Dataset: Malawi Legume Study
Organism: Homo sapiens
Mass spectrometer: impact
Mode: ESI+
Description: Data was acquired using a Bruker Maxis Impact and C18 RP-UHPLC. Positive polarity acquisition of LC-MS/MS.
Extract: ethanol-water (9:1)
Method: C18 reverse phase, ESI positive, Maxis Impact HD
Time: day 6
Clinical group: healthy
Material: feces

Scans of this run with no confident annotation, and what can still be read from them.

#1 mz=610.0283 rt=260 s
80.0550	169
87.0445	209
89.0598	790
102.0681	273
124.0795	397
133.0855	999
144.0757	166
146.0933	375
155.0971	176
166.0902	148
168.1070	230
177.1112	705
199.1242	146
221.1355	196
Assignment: Small ions: 89.0598 C4H9O2+, 87.0445 C4H7O2+.

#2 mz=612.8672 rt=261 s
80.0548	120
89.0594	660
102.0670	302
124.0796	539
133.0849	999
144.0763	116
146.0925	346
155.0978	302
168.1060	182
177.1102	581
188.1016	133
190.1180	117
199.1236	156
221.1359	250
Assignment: Small ions: 89.0594 C4H9O2+.

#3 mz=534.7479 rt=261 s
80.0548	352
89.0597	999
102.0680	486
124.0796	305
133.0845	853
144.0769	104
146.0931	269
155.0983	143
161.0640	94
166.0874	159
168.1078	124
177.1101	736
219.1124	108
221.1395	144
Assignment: Small ions: 89.0597 C4H9O2+.
